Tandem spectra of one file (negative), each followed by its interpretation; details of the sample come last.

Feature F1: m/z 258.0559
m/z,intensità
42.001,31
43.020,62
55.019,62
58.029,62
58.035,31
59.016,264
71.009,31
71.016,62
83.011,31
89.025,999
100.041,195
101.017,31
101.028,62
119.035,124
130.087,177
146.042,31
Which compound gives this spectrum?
Ion formula probably C8H15ClNO6-. What was isolated is the M+2 isotope of that ion. tR 4.4 min.

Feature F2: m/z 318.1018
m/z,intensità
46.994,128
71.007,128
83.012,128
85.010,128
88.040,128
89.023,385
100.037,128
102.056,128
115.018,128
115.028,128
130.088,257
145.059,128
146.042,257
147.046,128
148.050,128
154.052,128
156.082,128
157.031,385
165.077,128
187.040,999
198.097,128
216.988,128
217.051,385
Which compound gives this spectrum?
Low-mass fragments fit 156.082 C11H10N-, 102.056 C4H8NO2-, 89.023 C3H5O3-, 88.040 C3H6NO2-. Possible markers: 89.023 (lactate). Formula: undetermined. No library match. tR 4.4 min.

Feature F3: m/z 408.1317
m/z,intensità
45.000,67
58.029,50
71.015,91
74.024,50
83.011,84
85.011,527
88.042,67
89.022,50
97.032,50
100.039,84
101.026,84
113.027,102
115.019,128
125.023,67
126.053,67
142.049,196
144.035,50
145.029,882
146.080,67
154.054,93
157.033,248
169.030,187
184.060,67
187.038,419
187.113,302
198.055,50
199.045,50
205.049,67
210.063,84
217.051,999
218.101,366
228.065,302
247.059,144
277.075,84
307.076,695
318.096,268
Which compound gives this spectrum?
Mass differences fit C6H12O6 to 228.065. Low-mass fragments fit 74.024 C2H4NO2-, 71.015 C3H3O2-, 58.029 C2H4NO-. Formula: undetermined. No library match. tR 4.4 min.

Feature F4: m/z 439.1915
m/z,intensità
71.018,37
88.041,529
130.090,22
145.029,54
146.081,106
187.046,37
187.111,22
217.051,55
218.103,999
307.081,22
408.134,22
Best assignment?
Low-mass fragments fit 146.081 C6H12NO3-, 88.041 C3H6NO2-. Formula: undetermined. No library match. tR 4.4 min.

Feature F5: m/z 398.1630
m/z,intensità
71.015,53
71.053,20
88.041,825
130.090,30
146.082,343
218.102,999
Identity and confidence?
Mass differences fit C6H12O6 to 218.102. Low-mass fragments fit 146.082 C6H12NO3-, 88.041 C3H6NO2-, 71.015 C3H3O2-. Formula candidates: C19H28NO6S- (score 0.43, explains 88%); C22H24NO6- (score 0.15, explains 88%). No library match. tR 4.5 min.

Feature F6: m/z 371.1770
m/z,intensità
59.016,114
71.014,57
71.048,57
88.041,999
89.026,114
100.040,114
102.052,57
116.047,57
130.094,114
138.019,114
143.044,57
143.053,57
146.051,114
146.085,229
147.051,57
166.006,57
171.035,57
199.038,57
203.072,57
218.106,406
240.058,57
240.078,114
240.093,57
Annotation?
Low-mass fragments fit 143.044 C5H7N2O3-, 88.041 C3H6NO2-, 71.014 C3H3O2-. Formula candidates: C21H24FN2O3- (score 0.11, explains 78%). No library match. tR 4.5 min.

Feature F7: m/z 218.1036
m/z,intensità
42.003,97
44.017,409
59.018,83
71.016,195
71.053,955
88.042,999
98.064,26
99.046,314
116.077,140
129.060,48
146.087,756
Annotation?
Ion formula probably C9H16NO5-. A better scan would help confirm this. Some main peaks are unassigned, so the spectrum may be mixed. tR 4.5 min.

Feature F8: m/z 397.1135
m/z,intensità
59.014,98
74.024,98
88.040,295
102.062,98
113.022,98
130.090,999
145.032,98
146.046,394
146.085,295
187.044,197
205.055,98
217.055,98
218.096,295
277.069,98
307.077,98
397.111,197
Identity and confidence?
Low-mass fragments fit 88.040 C3H6NO2-, 74.024 C2H4NO2-, 59.014 C2H3O2-. Formula: undetermined. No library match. tR 4.5 min.

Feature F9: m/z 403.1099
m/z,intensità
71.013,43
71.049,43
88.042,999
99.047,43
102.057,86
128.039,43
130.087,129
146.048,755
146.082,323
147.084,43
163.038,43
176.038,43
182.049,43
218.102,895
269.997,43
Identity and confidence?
Low-mass fragments fit 146.082 C6H12NO3-, 102.057 C4H8NO2-. Formula: undetermined. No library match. tR 4.5 min.

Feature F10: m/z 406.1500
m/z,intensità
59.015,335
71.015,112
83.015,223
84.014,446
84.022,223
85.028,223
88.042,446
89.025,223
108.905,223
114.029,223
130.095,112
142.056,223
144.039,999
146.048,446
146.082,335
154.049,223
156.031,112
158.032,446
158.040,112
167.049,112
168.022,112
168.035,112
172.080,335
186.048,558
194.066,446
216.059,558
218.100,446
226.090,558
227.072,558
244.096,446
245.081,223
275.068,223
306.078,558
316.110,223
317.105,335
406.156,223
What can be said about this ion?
Mass differences fit C6H10O5 to 244.096. Low-mass fragments fit 146.082 C6H12NO3-, 71.015 C3H3O2-, 59.015 C2H3O2-. Formula: undetermined. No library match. tR 4.5 min.

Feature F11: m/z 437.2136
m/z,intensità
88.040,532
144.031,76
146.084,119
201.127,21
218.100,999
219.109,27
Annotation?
Ion formula C18H33N2O10-; adduct and structure open. Some main peaks are unassigned, so the spectrum may be mixed. tR 4.5 min.

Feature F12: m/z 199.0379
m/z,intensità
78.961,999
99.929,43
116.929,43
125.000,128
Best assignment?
Likely inorganic or metal-containing ion. A better scan would help confirm this. tR 4.5 min.

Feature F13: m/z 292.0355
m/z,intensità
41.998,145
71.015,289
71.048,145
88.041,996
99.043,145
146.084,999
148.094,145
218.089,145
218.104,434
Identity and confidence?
Ion formula C8H16Cl2NO6-; adduct and structure open. This ion alone may not settle the call. tR 4.5 min.

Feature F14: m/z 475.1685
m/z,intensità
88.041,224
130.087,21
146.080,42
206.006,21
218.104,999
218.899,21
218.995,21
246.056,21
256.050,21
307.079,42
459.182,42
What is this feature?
Low-mass fragments fit 88.041 C3H6NO2-. Formula candidates: C18H27N4O11- (score 0.14, explains 83%). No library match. tR 4.5 min.

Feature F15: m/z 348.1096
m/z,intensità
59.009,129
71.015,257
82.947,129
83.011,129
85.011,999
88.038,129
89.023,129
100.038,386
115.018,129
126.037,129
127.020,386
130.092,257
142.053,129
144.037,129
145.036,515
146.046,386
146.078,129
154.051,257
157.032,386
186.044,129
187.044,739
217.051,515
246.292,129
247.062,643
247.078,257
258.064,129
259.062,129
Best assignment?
Low-mass fragments fit 89.023 C3H5O3-, 71.015 C3H3O2-. Formula: undetermined. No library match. tR 4.5 min.

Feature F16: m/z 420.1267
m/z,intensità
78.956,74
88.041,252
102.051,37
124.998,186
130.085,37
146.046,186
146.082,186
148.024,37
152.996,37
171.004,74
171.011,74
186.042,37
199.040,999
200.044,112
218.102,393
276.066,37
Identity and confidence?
Low-mass fragments fit 146.082 C6H12NO3-, 88.041 C3H6NO2-. Formula: undetermined. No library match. tR 4.5 min.

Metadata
Source: Homo sapiens
Instrument: ABI Sciex 6600 TripleTOF
Preparation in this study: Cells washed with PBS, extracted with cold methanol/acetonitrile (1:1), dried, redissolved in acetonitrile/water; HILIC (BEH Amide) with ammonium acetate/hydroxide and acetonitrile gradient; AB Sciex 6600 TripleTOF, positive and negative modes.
Genotype: circLARP2 knockout
Strain: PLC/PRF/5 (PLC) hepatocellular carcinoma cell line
Material: Cultured cells
Sample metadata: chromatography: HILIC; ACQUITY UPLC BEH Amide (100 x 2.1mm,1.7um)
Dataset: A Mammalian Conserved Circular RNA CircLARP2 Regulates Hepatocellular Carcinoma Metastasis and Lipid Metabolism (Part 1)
